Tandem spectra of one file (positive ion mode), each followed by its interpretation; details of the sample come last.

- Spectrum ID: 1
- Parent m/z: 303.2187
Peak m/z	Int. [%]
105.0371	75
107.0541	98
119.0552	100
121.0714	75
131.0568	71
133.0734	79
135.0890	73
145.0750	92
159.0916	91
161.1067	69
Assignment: Low-mass fragments fit 161.1067 C10H13N2+, 159.0916 C10H11N2+. Possible markers: 159.0916 (tryptophan immonium). No confident formula. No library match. tR 0.0 min.

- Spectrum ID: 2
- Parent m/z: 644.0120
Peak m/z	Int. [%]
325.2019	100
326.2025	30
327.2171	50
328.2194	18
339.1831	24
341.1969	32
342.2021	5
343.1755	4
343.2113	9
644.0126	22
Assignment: Likely inorganic or metal-containing ion. This scan alone may not settle the call. tR 0.0 min.

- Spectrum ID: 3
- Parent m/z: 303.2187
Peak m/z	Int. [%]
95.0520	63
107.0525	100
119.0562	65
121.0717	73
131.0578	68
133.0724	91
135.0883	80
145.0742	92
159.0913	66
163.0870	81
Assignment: Low-mass fragments fit 159.0913 C10H11N2+. Possible markers: 159.0913 (tryptophan immonium). No confident formula. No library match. tR 0.1 min.

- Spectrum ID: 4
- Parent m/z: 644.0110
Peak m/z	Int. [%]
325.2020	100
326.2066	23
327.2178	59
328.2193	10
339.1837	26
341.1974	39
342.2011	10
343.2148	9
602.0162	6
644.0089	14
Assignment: Likely inorganic or metal-containing ion. This scan alone may not settle the call. tR 0.1 min.

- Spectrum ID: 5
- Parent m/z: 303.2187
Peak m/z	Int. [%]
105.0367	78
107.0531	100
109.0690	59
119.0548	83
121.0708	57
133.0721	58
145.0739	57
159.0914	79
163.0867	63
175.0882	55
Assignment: Low-mass fragments fit 159.0914 C10H11N2+. Possible markers: 159.0914 (tryptophan immonium). No confident formula. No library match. tR 0.1 min.

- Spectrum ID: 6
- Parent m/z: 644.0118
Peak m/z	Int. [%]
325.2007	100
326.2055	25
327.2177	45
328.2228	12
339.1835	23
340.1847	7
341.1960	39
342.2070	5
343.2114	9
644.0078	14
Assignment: Likely inorganic or metal-containing ion. This scan alone may not settle the call. tR 0.1 min.

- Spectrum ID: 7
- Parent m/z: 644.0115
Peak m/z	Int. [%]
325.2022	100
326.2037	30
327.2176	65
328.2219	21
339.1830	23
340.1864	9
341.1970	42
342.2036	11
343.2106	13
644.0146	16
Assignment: Likely inorganic or metal-containing ion. This scan alone may not settle the call. tR 0.1 min.

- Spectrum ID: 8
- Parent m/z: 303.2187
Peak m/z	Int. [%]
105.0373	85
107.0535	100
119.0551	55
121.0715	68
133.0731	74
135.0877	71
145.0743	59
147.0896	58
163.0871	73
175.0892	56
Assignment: No confident formula. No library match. tR 0.1 min.

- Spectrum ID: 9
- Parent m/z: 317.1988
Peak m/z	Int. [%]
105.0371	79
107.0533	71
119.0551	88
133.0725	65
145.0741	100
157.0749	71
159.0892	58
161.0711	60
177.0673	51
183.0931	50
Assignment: No confident formula. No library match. tR 0.2 min.

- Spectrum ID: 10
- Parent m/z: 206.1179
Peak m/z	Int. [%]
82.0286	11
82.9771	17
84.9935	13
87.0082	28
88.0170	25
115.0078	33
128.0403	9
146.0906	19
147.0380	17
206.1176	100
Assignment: Low-mass fragments fit 82.0286 C4H4NO+. No confident formula. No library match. tR 0.3 min.

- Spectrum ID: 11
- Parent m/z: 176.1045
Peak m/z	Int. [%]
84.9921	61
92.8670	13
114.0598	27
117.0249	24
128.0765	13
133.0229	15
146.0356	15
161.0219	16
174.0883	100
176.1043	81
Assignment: No confident formula. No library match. tR 0.3 min.

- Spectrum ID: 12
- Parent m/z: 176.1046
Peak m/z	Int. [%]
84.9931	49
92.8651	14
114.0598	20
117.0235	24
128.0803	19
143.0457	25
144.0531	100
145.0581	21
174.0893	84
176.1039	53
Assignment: No confident formula. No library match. tR 0.3 min.

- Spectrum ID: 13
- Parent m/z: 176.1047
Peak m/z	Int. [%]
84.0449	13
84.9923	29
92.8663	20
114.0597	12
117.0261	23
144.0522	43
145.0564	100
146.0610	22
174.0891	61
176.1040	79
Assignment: Low-mass fragments fit 84.0449 C4H6NO+. No confident formula. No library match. tR 0.3 min.

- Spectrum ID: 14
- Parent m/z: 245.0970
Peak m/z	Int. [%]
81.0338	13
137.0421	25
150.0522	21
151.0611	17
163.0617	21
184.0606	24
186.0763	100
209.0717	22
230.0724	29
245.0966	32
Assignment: Low-mass fragments fit 81.0338 C5H5O+. No confident formula. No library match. tR 0.5 min.

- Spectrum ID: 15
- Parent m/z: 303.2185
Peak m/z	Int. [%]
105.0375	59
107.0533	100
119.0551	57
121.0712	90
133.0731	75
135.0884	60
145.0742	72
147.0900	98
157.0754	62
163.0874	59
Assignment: Low-mass fragments fit 157.0754 C10H9N2+. No confident formula. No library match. tR 0.6 min.

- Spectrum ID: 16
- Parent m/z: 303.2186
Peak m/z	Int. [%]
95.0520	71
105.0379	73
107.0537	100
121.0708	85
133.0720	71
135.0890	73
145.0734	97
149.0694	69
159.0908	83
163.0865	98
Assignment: No confident formula. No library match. tR 0.6 min.

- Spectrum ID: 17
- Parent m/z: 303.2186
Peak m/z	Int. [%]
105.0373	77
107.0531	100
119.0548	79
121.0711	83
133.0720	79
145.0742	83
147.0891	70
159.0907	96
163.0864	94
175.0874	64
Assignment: No confident formula. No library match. tR 0.7 min.

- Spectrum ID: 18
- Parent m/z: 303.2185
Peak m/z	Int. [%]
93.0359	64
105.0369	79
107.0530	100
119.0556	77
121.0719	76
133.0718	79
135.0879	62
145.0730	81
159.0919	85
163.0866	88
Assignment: Low-mass fragments fit 159.0919 C10H11N2+. Possible markers: 159.0919 (tryptophan immonium). No confident formula. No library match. tR 0.7 min.

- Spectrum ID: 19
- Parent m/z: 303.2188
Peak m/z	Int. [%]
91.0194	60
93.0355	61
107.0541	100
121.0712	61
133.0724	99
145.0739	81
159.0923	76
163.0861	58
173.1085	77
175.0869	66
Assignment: Low-mass fragments fit 159.0923 C10H11N2+. Possible markers: 159.0923 (tryptophan immonium). No confident formula. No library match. tR 1.2 min.

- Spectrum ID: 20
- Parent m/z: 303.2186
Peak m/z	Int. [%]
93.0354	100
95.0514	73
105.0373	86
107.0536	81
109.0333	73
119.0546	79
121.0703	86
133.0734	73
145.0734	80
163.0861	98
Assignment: No confident formula. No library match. tR 1.3 min.

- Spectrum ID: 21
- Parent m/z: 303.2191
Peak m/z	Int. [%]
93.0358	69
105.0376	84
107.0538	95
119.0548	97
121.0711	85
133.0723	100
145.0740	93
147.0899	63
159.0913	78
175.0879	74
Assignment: Low-mass fragments fit 159.0913 C10H11N2+. Possible markers: 159.0913 (tryptophan immonium). No confident formula. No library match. tR 1.3 min.

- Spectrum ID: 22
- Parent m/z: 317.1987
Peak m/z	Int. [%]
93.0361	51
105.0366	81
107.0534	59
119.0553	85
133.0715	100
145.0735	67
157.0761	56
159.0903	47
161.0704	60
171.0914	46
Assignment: Low-mass fragments fit 171.0914 C11H11N2+, 157.0761 C10H9N2+. No confident formula. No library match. tR 1.6 min.

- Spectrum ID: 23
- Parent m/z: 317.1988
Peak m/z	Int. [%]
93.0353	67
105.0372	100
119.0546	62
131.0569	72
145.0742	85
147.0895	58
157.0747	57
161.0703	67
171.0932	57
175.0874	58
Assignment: No confident formula. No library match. tR 1.6 min.

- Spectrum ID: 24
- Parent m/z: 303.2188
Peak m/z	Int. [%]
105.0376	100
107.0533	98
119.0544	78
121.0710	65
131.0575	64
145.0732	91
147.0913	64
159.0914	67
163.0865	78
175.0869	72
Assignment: Low-mass fragments fit 159.0914 C10H11N2+. Possible markers: 159.0914 (tryptophan immonium). No confident formula. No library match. tR 1.9 min.

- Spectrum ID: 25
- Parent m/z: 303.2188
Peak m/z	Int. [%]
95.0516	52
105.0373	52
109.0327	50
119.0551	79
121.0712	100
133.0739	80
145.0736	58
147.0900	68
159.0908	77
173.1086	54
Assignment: No confident formula. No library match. tR 2.0 min.

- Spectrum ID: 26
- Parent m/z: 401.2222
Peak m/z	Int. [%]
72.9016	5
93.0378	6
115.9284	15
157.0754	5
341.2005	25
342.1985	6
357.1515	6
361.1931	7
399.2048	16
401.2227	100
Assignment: Precursor loses C2H4O2 to 341.2005. Low-mass fragments fit 157.0754 C10H9N2+. No confident formula. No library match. tR 2.0 min.

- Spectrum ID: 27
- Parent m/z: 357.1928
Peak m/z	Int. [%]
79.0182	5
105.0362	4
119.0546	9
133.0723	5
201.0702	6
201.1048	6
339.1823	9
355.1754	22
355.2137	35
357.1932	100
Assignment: Precursor loses H2O to 339.1823. Low-mass fragments fit 79.0182 C5H3O+. No confident formula. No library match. tR 2.1 min.

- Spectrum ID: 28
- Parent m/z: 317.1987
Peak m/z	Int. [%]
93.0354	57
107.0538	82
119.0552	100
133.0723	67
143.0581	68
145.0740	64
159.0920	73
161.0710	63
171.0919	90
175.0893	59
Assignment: Low-mass fragments fit 171.0919 C11H11N2+, 159.0920 C10H11N2+. Possible markers: 159.0920 (tryptophan immonium). No confident formula. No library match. tR 2.2 min.

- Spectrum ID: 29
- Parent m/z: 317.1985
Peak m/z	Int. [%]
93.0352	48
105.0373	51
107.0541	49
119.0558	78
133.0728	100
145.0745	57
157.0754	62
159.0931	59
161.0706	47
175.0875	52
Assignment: No confident formula. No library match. tR 2.2 min.

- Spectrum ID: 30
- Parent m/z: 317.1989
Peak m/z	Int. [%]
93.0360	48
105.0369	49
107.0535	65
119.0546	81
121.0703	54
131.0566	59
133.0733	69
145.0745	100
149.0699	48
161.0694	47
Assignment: No confident formula. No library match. tR 2.2 min.

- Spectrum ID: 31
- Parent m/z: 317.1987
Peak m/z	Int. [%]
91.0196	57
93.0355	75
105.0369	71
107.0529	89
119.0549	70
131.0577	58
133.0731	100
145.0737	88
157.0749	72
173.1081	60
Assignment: No confident formula. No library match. tR 2.2 min.

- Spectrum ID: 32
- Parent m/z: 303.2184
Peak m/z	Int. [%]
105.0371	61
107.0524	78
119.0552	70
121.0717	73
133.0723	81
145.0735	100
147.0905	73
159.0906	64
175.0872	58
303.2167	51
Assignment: No confident formula. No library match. tR 2.5 min.

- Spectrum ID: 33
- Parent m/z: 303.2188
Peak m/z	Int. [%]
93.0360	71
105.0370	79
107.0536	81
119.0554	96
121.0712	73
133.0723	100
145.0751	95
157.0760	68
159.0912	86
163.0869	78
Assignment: Low-mass fragments fit 159.0912 C10H11N2+, 157.0760 C10H9N2+. Possible markers: 159.0912 (tryptophan immonium). No confident formula. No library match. tR 2.5 min.

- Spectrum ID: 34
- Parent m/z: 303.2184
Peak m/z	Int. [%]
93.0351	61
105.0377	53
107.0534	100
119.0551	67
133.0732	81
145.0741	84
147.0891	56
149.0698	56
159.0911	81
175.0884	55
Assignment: Low-mass fragments fit 159.0911 C10H11N2+. Possible markers: 159.0911 (tryptophan immonium). No confident formula. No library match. tR 2.6 min.

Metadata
Organism or sample type: Sarcophyton glaucum
Acquired on: maXis
Method: C18 reverse phase, ESI positive, maXis
Genotype: clade F
Extract: dichloromethane-methanol (1:1)
Material: soft coral tissue, dried
Latitude and longitude as deposited: 7.08 N, 134.26 E
Title: Sarcophyton coral samples from Palau
